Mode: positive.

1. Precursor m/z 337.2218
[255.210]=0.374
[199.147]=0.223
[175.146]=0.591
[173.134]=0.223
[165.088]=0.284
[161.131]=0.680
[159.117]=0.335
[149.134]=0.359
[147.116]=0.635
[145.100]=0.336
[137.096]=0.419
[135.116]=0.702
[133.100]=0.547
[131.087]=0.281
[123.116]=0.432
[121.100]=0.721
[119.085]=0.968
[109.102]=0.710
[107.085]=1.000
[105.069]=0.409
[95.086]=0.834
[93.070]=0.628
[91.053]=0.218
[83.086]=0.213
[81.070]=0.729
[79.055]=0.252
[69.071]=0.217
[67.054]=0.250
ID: Tentative composition C17H29N4O3+. This spectrum alone may not be enough to confirm it. It comes off at 13.6 min.
Assigned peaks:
- m/z 199.147 C15H19+
- m/z 175.146 C8H19N2O2+
- m/z 173.134 C13H17+
- m/z 161.131 C12H17+
- m/z 159.117 C12H15+
- m/z 149.134 C11H17+
- m/z 147.116 C11H15+
- m/z 145.100 C11H13+
- m/z 137.096 C9H13O+
- m/z 135.116 C10H15+
- m/z 133.100 C10H13+
- m/z 131.087 C10H11+
- m/z 123.116 C9H15+
- m/z 119.085 C9H11+
- m/z 109.102 C8H13+
- m/z 107.085 C8H11+
- m/z 105.069 C8H9+
- m/z 95.086 C7H11+
- m/z 93.070 C7H9+
- m/z 91.053 C7H7+
- m/z 83.086 C6H11+
- m/z 81.070 C6H9+
- m/z 79.055 C6H7+
- m/z 69.071 C5H9+
- m/z 67.054 C5H7+

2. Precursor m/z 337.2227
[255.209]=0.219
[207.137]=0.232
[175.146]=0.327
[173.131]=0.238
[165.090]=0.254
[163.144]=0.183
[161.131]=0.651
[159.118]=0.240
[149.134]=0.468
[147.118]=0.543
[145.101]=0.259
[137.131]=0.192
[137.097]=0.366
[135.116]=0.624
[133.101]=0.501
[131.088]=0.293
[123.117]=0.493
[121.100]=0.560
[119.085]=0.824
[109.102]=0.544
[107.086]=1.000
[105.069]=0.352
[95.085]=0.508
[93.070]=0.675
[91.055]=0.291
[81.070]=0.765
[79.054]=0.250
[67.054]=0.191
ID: Tentative composition C17H29N4O3+. This spectrum alone may not be enough to confirm it. It comes off at 13.6 min.
Assigned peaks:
- m/z 255.209 C14H27N2O2+ (C3H2N2O lost)
- m/z 207.137 C13H19O2+
- m/z 175.146 C13H19+
- m/z 173.131 C13H17+
- m/z 165.090 C10H13O2+
- m/z 163.144 C7H19N2O2+
- m/z 161.131 C12H17+
- m/z 159.118 C12H15+
- m/z 147.118 C11H15+
- m/z 145.101 C11H13+
- m/z 137.131 C10H17+
- m/z 137.097 C9H13O+
- m/z 135.116 C10H15+
- m/z 133.101 C10H13+
- m/z 123.117 C9H15+
- m/z 119.085 C9H11+
- m/z 109.102 C8H13+
- m/z 107.086 C8H11+
- m/z 105.069 C8H9+
- m/z 95.085 C7H11+
- m/z 93.070 C7H9+
- m/z 91.055 C7H7+
- m/z 81.070 C6H9+
- m/z 79.054 C6H7+
- m/z 67.054 C5H7+

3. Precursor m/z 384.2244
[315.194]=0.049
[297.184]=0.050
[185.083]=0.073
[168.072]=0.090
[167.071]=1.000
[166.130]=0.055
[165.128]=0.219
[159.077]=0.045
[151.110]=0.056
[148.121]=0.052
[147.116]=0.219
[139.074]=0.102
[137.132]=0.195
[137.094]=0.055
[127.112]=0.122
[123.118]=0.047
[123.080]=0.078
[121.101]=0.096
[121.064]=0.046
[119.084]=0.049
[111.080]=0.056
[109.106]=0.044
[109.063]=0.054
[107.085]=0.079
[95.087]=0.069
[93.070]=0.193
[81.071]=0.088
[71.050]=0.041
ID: Tentative composition C16H34NO9+. This spectrum alone may not be enough to confirm it. It comes off at 12.3 min.
Assigned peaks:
- m/z 167.071 C9H11O3+
- m/z 165.128 C11H17O+
- m/z 151.110 C10H15O+
- m/z 147.116 C11H15+
- m/z 139.074 C8H11O2+
- m/z 137.132 C10H17+
- m/z 127.112 C8H15O+
- m/z 123.118 C9H15+
- m/z 123.080 C8H11O+
- m/z 121.064 C8H9O+
- m/z 119.084 C9H11+
- m/z 111.080 C7H11O+
- m/z 109.063 C7H9O+
- m/z 107.085 C8H11+
- m/z 95.087 C7H11+
- m/z 93.070 C7H9+
- m/z 81.071 C6H9+
- m/z 71.050 C4H7O+

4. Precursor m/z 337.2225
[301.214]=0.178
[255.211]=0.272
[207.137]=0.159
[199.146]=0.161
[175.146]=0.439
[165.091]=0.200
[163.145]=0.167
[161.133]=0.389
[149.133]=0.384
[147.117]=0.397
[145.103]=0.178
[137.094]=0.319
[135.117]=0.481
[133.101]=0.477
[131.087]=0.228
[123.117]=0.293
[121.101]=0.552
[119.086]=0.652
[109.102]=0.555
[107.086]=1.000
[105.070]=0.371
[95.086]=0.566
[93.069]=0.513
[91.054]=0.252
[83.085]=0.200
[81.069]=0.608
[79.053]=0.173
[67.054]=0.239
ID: Tentative composition C17H29N4O3+. This spectrum alone may not be enough to confirm it. It comes off at 13.6 min.
Assigned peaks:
- m/z 207.137 C13H19O2+
- m/z 175.146 C8H19N2O2+
- m/z 165.091 C10H13O2+
- m/z 163.145 C7H19N2O2+
- m/z 161.133 C12H17+
- m/z 149.133 C11H17+
- m/z 147.117 C11H15+
- m/z 145.103 C11H13+
- m/z 135.117 C10H15+
- m/z 133.101 C10H13+
- m/z 131.087 C10H11+
- m/z 123.117 C9H15+
- m/z 119.086 C9H11+
- m/z 109.102 C8H13+
- m/z 107.086 C8H11+
- m/z 105.070 C8H9+
- m/z 95.086 C7H11+
- m/z 93.069 C7H9+
- m/z 91.054 C7H7+
- m/z 83.085 C6H11+
- m/z 81.069 C6H9+
- m/z 79.053 C6H7+
- m/z 67.054 C5H7+

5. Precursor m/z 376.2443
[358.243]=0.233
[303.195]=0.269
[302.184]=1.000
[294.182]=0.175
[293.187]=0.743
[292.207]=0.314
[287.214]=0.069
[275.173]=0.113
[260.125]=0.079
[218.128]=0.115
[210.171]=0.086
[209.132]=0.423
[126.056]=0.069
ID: Tentative composition C22H34NO4+. This scan alone may not settle the call. It comes off at 12.8 min.

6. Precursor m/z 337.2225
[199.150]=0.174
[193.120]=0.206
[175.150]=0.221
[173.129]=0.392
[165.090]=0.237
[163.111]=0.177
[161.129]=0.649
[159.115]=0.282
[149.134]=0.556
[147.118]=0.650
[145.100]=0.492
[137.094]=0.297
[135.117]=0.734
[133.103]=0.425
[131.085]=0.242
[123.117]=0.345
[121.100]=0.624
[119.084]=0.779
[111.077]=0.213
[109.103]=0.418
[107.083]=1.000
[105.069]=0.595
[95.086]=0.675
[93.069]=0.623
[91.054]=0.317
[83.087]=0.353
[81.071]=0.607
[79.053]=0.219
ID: Tentative composition C17H29N4O3+. This spectrum alone may not be enough to confirm it. It comes off at 13.5 min.
Assigned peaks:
- m/z 199.150 C15H19+
- m/z 175.150 C13H19+
- m/z 173.129 C8H17N2O2+
- m/z 165.090 C10H13O2+
- m/z 163.111 C11H15O+
- m/z 161.129 C7H17N2O2+
- m/z 159.115 C7H15N2O2+
- m/z 149.134 C11H17+
- m/z 147.118 C11H15+
- m/z 145.100 C11H13+
- m/z 135.117 C10H15+
- m/z 131.085 C10H11+
- m/z 123.117 C9H15+
- m/z 119.084 C9H11+
- m/z 109.103 C8H13+
- m/z 107.083 C3H11N2O2+
- m/z 105.069 C8H9+
- m/z 95.086 C7H11+
- m/z 93.069 C7H9+
- m/z 91.054 C7H7+
- m/z 83.087 C6H11+
- m/z 81.071 C6H9+
- m/z 79.053 C6H7+

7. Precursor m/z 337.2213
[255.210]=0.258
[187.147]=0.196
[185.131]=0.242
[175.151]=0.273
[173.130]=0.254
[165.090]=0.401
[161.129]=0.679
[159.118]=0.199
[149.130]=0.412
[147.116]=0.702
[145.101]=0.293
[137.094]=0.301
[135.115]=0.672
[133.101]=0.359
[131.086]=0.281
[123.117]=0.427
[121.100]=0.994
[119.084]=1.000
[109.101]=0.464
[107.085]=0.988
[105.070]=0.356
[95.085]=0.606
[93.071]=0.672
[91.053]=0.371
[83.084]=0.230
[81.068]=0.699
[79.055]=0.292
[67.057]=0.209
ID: Tentative composition C17H29N4O3+. This spectrum alone may not be enough to confirm it. It comes off at 13.5 min.
Assigned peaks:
- m/z 187.147 C14H19+
- m/z 185.131 C14H17+
- m/z 173.130 C13H17+
- m/z 165.090 C10H13O2+
- m/z 161.129 C7H17N2O2+
- m/z 159.118 C12H15+
- m/z 147.116 C11H15+
- m/z 145.101 C11H13+
- m/z 135.115 C10H15+
- m/z 133.101 C10H13+
- m/z 131.086 C10H11+
- m/z 123.117 C9H15+
- m/z 119.084 C9H11+
- m/z 109.101 C8H13+
- m/z 107.085 C8H11+
- m/z 105.070 C8H9+
- m/z 95.085 C7H11+
- m/z 93.071 C7H9+
- m/z 91.053 C7H7+
- m/z 83.084 C6H11+
- m/z 81.068 C6H9+
- m/z 79.055 C6H7+

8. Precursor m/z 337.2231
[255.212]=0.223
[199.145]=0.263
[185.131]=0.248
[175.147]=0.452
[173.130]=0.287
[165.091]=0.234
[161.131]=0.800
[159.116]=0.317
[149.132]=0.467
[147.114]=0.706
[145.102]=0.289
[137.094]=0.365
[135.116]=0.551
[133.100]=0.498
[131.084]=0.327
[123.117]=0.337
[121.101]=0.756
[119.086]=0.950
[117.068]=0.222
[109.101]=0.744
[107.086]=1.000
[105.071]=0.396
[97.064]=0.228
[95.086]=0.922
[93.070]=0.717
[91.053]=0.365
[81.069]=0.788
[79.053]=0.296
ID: Tentative composition C17H29N4O3+. This spectrum alone may not be enough to confirm it. It comes off at 13.5 min.
Assigned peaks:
- m/z 199.145 C10H19N2O2+
- m/z 185.131 C14H17+
- m/z 175.147 C13H19+
- m/z 173.130 C8H17N2O2+
- m/z 165.091 C10H13O2+
- m/z 161.131 C12H17+
- m/z 159.116 C12H15+
- m/z 149.132 C11H17+
- m/z 147.114 C6H15N2O2+
- m/z 145.102 C11H13+
- m/z 135.116 C10H15+
- m/z 133.100 C10H13+
- m/z 131.084 C10H11+
- m/z 123.117 C9H15+
- m/z 119.086 C9H11+
- m/z 117.068 C4H9N2O2+
- m/z 109.101 C8H13+
- m/z 107.086 C8H11+
- m/z 105.071 C8H9+
- m/z 97.064 C6H9O+
- m/z 95.086 C7H11+
- m/z 93.070 C7H9+
- m/z 91.053 C7H7+
- m/z 81.069 C6H9+
- m/z 79.053 C6H7+

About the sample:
Source: Eremophila grandiflora
Acquired on: micrOTOF-Q II
Preparation in this study: Leaf material extracted (weight normalised), 50% acetonitrile extract, LC-MS/MS on micrOTOF-Q II, used for feature-based molecular networking.
Material: leaf extract
Setting: eremean
Phylogenetic clade: h11
Study: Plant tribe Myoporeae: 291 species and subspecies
